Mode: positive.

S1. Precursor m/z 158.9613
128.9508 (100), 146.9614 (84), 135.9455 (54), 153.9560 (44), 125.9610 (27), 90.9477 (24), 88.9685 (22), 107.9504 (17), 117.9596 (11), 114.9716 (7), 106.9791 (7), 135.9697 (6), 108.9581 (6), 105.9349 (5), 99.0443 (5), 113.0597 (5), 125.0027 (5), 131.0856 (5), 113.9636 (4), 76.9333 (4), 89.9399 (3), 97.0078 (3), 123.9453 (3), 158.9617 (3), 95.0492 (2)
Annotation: Likely inorganic or metal-containing ion. (p = 0.80). Observed at 0.5 min.

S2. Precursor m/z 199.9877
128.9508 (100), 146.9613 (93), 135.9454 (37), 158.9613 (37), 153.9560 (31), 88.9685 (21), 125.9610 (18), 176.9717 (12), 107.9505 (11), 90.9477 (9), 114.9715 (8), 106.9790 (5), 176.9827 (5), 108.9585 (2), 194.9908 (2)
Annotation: Likely inorganic or metal-containing ion. (p = 0.80). Observed at 0.5 min.

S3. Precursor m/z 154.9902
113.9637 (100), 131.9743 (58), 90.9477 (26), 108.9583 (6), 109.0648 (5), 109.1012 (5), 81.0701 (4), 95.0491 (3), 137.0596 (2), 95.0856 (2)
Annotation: Likely iron adduct ion: FeC4H7N2O+. (p = 0.92). Observed at 0.5 min.

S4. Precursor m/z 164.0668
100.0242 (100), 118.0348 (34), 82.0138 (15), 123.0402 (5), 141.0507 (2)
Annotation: Likely magnesium adduct ion: MgC6H10N3O+. (p = 0.56). Observed at 0.6 min.

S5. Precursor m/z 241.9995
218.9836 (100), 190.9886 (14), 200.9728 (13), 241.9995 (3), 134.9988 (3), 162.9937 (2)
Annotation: Likely inorganic or metal-containing ion. (p = 0.80). Observed at 0.6 min.

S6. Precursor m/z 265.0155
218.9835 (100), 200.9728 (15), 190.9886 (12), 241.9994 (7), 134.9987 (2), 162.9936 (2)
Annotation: Likely metal adduct ion. (p = 0.66). Observed at 0.6 min.

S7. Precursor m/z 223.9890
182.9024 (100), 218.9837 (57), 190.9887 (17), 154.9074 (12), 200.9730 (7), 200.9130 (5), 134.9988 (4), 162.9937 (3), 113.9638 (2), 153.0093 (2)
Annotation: Likely inorganic or metal-containing ion. (p = 0.80). Observed at 0.6 min.

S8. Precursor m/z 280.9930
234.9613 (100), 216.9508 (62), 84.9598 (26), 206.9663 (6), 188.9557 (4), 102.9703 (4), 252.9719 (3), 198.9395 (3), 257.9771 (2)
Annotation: Likely inorganic or metal-containing ion. (p = 0.80). Observed at 0.6 min.

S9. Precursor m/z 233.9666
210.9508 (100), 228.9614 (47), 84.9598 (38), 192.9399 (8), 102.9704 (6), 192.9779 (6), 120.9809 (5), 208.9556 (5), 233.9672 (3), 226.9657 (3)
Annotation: Likely inorganic or metal-containing ion. (p = 0.80). Observed at 0.6 min.

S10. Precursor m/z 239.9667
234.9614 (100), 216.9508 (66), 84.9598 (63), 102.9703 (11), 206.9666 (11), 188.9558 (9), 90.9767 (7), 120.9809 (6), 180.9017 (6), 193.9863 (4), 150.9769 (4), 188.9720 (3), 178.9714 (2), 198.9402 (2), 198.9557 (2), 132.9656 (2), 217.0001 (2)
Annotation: Likely inorganic or metal-containing ion. (p = 0.80). Observed at 0.6 min.

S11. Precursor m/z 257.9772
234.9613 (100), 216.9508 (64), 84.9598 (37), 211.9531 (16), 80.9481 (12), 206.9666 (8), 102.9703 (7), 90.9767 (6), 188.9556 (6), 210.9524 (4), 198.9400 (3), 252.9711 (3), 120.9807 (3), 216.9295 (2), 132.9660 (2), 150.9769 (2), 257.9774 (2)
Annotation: Likely inorganic or metal-containing ion. (p = 0.80). Observed at 0.6 min.

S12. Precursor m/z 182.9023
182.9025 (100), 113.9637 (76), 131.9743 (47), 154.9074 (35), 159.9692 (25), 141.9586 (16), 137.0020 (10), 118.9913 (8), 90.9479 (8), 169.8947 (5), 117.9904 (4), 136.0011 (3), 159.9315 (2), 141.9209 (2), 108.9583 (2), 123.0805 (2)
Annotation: Likely inorganic or metal-containing ion. (p = 0.80). Observed at 0.6 min.

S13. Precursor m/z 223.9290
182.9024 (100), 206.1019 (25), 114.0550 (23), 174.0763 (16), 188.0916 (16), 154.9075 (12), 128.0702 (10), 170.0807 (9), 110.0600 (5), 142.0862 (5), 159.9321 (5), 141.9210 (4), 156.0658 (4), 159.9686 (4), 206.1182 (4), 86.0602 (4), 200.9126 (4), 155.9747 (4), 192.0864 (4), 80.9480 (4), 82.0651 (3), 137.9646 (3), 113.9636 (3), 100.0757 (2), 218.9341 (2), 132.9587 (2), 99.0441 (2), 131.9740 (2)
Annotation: Likely inorganic or metal-containing ion. This scan alone may not settle the call. (p = 0.78). Observed at 0.6 min.

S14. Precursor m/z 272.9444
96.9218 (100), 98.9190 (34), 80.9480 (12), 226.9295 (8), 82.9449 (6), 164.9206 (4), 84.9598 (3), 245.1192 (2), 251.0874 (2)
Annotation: Likely inorganic or metal-containing ion. (p = 0.80). Observed at 0.6 min.

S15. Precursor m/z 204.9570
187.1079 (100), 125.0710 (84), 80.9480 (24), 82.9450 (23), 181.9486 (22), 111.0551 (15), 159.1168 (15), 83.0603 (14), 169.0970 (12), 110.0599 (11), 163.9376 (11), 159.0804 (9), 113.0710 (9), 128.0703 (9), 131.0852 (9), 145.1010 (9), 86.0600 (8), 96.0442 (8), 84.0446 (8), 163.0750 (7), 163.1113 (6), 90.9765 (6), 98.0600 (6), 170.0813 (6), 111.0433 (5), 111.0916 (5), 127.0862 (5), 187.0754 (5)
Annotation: Likely inorganic or metal-containing ion. This scan alone may not settle the call. (p = 0.78). Observed at 0.6 min.

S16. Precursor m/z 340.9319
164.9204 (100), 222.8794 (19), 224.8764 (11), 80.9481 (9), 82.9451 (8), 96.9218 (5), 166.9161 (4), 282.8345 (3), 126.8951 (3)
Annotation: Likely inorganic or metal-containing ion. (p = 0.80). Observed at 0.6 min.

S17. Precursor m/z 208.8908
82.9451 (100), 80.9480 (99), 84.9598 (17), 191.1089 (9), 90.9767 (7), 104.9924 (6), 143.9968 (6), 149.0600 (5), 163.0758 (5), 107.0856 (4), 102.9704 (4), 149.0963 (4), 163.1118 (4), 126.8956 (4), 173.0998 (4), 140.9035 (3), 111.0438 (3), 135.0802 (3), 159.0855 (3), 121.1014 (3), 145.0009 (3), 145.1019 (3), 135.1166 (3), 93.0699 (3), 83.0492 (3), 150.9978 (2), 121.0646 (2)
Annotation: Likely inorganic or metal-containing ion. This scan alone may not settle the call. (p = 0.78). Observed at 0.6 min.

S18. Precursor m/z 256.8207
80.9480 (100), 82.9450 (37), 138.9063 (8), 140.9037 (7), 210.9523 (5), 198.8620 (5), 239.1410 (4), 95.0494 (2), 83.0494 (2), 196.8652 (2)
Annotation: Likely inorganic or metal-containing ion. (p = 0.80). Observed at 0.7 min.

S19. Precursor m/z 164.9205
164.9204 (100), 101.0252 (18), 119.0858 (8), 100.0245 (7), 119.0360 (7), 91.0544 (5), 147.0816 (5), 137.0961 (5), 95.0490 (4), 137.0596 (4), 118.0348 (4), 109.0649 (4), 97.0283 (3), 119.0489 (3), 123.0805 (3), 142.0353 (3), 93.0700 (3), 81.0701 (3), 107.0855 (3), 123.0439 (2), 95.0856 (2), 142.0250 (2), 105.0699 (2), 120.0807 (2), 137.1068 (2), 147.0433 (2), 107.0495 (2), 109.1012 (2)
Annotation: No confident match or formula. Observed at 0.7 min.

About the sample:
Source given for the study: environmental samples
Acquired on: Q Exactive
Study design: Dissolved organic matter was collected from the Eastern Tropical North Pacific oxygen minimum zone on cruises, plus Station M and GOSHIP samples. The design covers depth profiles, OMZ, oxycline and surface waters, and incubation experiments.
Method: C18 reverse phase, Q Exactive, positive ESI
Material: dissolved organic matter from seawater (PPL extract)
Extract: solid phase extraction (PPL), methanol
Study: Lab ETNP 2017 and 2018
MassIVE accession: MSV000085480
